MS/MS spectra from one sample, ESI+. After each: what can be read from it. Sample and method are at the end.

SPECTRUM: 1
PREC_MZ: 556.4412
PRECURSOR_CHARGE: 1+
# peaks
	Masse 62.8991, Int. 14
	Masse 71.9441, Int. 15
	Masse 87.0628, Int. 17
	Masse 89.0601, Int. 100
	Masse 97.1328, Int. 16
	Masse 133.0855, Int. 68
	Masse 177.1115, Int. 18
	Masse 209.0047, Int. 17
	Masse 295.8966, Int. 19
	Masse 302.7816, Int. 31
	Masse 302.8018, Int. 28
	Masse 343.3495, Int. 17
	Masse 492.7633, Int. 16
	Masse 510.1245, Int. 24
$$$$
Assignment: Tentatively Octaethylene glycol monododecyl ether, CCCCCCCCCCCCOCCOCCOCCOCCOCCOCCOCCOCCO or a related isomer (C28H58O9, [M+NH4]+). RT = 1.8 min CE 30.

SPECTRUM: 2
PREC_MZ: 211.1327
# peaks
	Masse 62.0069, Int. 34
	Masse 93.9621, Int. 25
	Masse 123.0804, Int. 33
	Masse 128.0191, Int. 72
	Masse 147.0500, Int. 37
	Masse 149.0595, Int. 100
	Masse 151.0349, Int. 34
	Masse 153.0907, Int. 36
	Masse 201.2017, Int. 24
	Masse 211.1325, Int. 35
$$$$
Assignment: Tentative composition C12H19O3+. The call may need more than this one scan. Some main peaks are unassigned, so the spectrum may be mixed. The spectrum may be mixed. RT = 1.7 min CE 30.

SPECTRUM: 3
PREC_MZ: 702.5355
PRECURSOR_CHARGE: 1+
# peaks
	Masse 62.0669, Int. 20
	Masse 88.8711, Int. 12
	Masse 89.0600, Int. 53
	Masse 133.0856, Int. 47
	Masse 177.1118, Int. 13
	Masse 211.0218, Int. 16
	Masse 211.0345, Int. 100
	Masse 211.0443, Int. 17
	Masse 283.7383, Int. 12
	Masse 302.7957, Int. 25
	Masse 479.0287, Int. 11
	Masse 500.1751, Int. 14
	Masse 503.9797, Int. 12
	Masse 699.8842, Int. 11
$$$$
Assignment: Tentative composition C35H76NO12+. The call may need more than this one scan. Some main peaks are unassigned, so the spectrum may be mixed. RT = 1.7 min CE 30.

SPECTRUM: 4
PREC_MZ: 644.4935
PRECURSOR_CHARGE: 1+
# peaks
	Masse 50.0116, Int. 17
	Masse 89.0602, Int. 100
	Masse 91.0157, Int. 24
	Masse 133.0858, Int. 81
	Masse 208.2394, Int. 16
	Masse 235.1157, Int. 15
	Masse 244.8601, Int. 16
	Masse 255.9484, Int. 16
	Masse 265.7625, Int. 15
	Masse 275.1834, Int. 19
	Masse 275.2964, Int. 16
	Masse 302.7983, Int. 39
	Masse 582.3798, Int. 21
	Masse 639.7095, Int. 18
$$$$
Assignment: C32H70NO11+; most likely C32H66O11 as [M+NH4]+. No structure assigned. RT = 1.8 min CE 30.

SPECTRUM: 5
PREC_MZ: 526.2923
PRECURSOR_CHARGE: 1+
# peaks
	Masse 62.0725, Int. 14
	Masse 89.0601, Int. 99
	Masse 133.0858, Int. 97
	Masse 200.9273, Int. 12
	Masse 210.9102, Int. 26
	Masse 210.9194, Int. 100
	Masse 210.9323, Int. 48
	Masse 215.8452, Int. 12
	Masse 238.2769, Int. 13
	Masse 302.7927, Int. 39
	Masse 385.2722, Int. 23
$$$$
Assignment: No confident formula. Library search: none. The spectrum may be mixed. RT = 1.8 min CE 30.

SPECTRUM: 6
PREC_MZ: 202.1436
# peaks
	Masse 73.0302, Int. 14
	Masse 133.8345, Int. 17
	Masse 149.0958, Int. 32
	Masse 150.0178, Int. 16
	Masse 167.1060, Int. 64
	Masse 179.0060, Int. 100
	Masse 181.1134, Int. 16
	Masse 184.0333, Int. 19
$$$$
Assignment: Tentative composition C10H20NO3+. The call may need more than this one scan. The spectrum may be mixed. RT = 1.8 min CE 30.

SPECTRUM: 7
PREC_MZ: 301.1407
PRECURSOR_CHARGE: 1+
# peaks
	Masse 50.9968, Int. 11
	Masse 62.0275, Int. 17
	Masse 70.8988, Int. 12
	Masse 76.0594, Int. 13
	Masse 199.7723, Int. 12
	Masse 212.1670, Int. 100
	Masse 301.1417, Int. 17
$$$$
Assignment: The ion is C16H22NaO4+. Another ion of the same compound would help confirm this. Some main peaks are unassigned, so the spectrum may be mixed. RT = 1.7 min CE 30.

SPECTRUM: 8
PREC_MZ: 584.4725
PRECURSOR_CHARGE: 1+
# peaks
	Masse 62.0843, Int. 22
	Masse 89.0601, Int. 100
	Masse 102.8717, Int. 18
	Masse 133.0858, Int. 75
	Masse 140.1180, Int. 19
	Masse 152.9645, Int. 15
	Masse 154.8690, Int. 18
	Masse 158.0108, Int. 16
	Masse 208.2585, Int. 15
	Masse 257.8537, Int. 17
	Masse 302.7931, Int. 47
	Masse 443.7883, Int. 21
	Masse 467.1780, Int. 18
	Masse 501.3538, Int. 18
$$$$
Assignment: C30H66NO9+; most likely C30H62O9 as [M+NH4]+. No structure assigned. Some main peaks are unassigned, so the spectrum may be mixed. RT = 1.8 min CE 30.

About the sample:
Acquired on: Thermo Q Exactive HF-X Orbitrap
Method: data-dependent MS2, positive mode
Run type: pooled QC
Sample metadata: material: Hep3B Cells; chromatography: Reversed phase; Thermo Accucore C30 (150 x 2.1mm,2.6um)
Title: Hep3B PNPLA3 wild type and PNPLA3(I148M) lipidomics
Accession: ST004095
